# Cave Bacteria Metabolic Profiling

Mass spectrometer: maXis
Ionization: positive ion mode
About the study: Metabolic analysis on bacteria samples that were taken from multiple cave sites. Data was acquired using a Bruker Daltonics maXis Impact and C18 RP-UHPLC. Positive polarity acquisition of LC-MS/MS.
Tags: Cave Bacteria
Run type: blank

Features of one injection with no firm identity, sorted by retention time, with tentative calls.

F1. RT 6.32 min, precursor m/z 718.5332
strong (>30%): 577.515 578.521
medium (5-30%): 123.121 149.131 165.203 199.207 [C13H27O+] 240.244 301.133 303.199 308.291 310.301 313.277 351.248 437.186 577.644 579.539 [C37H71O4+ loss of C2H6NO4P] 631.143 654.765
Ion C39H77NO8P+, likely [M+H]+ of C39H76NO8P; structure open.

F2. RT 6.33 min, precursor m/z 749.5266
strong (>30%): 577.516 578.520
medium (5-30%): 97.100 [C7H13+] 109.100 [C8H13+] 111.115 137.130 149.134 [C11H17+] 151.145 239.237 [C16H31O+] 247.234 265.251 [C18H33O+] 313.273 [C19H37O3+] 339.289 [C21H39O3+] 354.703 579.525
weak (<5%): 397.248 475.221 577.619
Best ion formula, uncertain: C40H78O10P+.

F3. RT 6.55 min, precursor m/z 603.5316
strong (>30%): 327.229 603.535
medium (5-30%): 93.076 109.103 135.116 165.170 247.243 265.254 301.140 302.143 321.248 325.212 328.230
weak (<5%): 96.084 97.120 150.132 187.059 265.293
Small ions: 109.103 C8H13+. Candidate ion formulas, none certain: C34H71N2O6+ 0.34.

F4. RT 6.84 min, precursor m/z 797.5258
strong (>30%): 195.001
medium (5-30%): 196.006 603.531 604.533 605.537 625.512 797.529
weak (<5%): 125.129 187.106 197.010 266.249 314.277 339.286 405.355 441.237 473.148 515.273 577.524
Best ion formula, uncertain: C42H79NaO10P+.

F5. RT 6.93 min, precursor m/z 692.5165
strong (>30%): 549.475 551.500 [C35H67O4+ loss of C2H8NO4P] 552.504
medium (5-30%): 150.071 190.114 239.236 [C16H31O+] 282.275 283.279 327.226 339.229 365.201 390.192 436.046 523.471 [C33H63O4+ loss of C4H12NO4P] 537.374 550.493 [C31H69NO4P+ loss of C6H6O4] 553.502 689.525
Best ion formula, uncertain: C37H75NO8P+.

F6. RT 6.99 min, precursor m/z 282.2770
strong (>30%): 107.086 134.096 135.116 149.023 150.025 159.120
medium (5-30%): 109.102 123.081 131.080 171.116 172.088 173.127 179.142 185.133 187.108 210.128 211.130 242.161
Best ion formula, uncertain: C18H36NO+. A better scan would help confirm this.

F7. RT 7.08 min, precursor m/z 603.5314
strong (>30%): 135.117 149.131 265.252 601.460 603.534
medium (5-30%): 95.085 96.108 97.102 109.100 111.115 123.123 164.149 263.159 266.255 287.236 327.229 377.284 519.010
Best ion formula, uncertain: C39H71O4+.

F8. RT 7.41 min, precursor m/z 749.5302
strong (>30%): 577.516 578.520
medium (5-30%): 95.083 109.101 [C8H13+] 121.102 [C9H13+] 135.117 [C10H15+] 149.130 239.238 [C16H31O+] 265.251 [C18H33O+] 266.256 313.276 [C19H37O3+] 314.278 579.523
weak (<5%): 113.127 137.130 339.289 [C21H39O3+] 493.180 563.496
Ion C40H78O10P+, likely [M+H]+ of C40H77O10P; structure open.

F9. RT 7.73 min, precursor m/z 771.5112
strong (>30%): 195.002 [C3H9NaO6P+] 603.535
medium (5-30%): 77.053 109.100 163.148 [C12H19+] 184.972 233.126 [C9H23NaO3P+] 240.239 339.286 405.096 441.230 [C19H38O9P+] 537.182 577.519 578.530 599.492 600.499 679.336 771.514 [C40H77NaO10P+ (precursor)]
Best ion formula, uncertain: C40H77NaO10P+.

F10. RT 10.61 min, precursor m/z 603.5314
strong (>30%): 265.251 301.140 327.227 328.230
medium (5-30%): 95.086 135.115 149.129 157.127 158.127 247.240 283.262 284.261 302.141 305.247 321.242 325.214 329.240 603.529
Best ion formula, uncertain: C39H71O4+.

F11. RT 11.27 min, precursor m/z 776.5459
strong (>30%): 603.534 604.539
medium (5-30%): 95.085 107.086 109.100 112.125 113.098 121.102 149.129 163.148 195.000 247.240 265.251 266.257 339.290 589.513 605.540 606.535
Small ions: 121.102 C9H13+. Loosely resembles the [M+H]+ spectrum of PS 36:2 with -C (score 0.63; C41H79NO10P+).

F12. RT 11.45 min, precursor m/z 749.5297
strong (>30%): 577.518 578.520
medium (5-30%): 109.101 [C8H13+] 129.051 149.132 [C11H17+] 151.147 [C11H19+] 163.148 [C12H19+] 186.004 221.226 [C16H29+] 230.861 239.237 [C16H31O+] 240.244 265.248 313.276 [C19H37O3+] 314.282 339.292 [C21H39O3+] 579.525 579.643
Ion C40H78O10P+, likely [M+H]+ of C40H77O10P; structure open. Class: Glycerophospholipids.

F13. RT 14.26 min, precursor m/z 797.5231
strong (>30%): 195.001
medium (5-30%): 95.086 [C7H11+] 135.111 216.891 247.243 [C18H31+] 299.112 335.180 353.163 437.179 441.322 483.329 540.051 587.357 603.535 604.527 625.511 626.512 797.521
Best ion formula, uncertain: C42H79NaO10P+.

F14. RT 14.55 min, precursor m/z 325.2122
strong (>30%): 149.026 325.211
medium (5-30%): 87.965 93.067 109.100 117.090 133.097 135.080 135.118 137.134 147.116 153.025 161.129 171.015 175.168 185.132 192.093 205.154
Small ions: 137.134 C10H17+, 135.118 C10H15+.

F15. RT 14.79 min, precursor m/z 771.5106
strong (>30%): 195.002 603.531
medium (5-30%): 176.990 247.241 265.252 307.255 339.287 441.296 [C21H46O7P+] 577.515 578.526 599.495 771.505
weak (<5%): 151.150 351.250 489.252 533.280 [C24H47NaO9P+] 604.533 769.461
Ion C40H77NaO10P+, likely [M+Na]+ of C40H77O10P; structure open. Class: Glycerophospholipids.

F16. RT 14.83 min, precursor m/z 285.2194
strong (>30%): 285.220 [C20H29O+ (precursor)]
medium (5-30%): 121.101 [C9H13+ loss of C11H16O] 131.084 [C10H11+ loss of C10H18O] 135.115 143.083 145.101 [C11H13+ loss of C9H16O] 149.131 [C11H17+ loss of C9H12O] 153.126 [C10H17O+ loss of C10H12] 155.083 171.114 173.097 [C12H13O+ loss of C8H16] 185.129 187.109 197.130 201.127 [C14H17O+ loss of C6H12] 203.142 [C14H19O+ loss of C6H10] 213.158 215.141 [C15H19O+ loss of C5H10]
Best ion formula, uncertain: C20H29O+.

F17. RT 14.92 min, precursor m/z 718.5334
strong (>30%): 577.515 578.518
medium (5-30%): 78.885 95.066 111.118 [C8H15+] 113.133 [C8H17+] 115.078 135.115 [C10H15+] 142.030 149.131 151.144 184.216 239.235 [C16H31O+] 265.253 [C18H33O+] 309.295 339.283 421.327 [C26H45O4+] 579.529
Ion C39H77NO8P+, likely [M+H]+ of C39H76NO8P; structure open.

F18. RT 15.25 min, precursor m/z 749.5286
strong (>30%): 577.516
medium (5-30%): 123.122 149.129 151.143 184.079 191.191 239.232 265.252 [C18H33O+] 266.257 313.272 [C19H37O3+] 339.323 [C22H43O2+] 563.505 [C36H67O4+ loss of C4H11O6P] 578.520 579.525
weak (<5%): 137.131 [C10H17+] 138.134 326.280 469.739
Best ion formula, uncertain: C40H78O10P+.

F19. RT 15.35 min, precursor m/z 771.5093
strong (>30%): 195.002 [C3H9NaO6P+] 603.534
medium (5-30%): 121.105 125.132 [C9H17+] 149.131 196.004 205.192 265.247 321.273 323.232 339.284 415.225 577.523 578.526 579.531 599.492 600.527 771.510 [C40H77NaO10P+ (precursor)]
Best ion formula, uncertain: C40H77NaO10P+.

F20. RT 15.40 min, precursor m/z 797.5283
strong (>30%): 195.003 [C3H9NaO6P+]
medium (5-30%): 133.998 140.971 [C3H3NaO3P+] 176.992 [C3H7NaO5P+] 195.041 195.999 233.230 285.248 315.160 337.298 426.426 580.692 603.529 604.537 605.555 625.517 794.501 797.530 [C42H79NaO10P+ (precursor)]
Best ion formula, uncertain: C42H79NaO10P+.

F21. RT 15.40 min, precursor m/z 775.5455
strong (>30%): 603.532 604.536
medium (5-30%): 109.102 [C8H13+] 121.101 [C9H13+] 125.150 135.119 [C10H15+] 167.144 [C11H19O+] 177.167 195.003 203.092 [C9H15O5+] 265.251 [C18H33O+] 266.251 284.822 301.210 339.288 [C21H39O3+] 561.755 605.534 772.521
Best ion formula, uncertain: C42H80O10P+.

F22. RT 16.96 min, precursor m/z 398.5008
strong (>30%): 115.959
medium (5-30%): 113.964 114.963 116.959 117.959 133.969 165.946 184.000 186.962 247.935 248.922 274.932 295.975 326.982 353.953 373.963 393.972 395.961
Reads as inorganic or metal-containing ion.

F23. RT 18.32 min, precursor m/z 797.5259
strong (>30%): 195.003
medium (5-30%): 80.882 176.998 187.109 [C11H16NaO+] 218.075 246.999 268.168 337.229 380.784 413.303 439.950 553.325 [C28H51NaO7P+] 603.540 [C39H71O4+ loss of C3H8NaO6P] 604.535 625.515 626.534 794.485 797.531 [C42H79NaO10P+ (precursor)]
Best ion formula, uncertain: C42H79NaO10P+.

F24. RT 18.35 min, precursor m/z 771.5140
strong (>30%): 195.002 [C3H9NaO6P+] 603.533
medium (5-30%): 109.100 149.146 174.047 176.988 234.129 238.078 239.242 252.247 295.135 [C19H19O3+] 309.235 343.021 344.200 577.518 599.480 600.539 602.875
Best ion formula, uncertain: C40H77NaO10P+.

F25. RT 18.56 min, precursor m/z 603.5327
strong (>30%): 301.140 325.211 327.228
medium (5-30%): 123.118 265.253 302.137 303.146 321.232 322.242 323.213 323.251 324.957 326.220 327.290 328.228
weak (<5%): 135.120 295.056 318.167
Small ions: 123.118 C9H15+. Candidate ion formulas, none certain: C34H71N2O6+ 0.13.
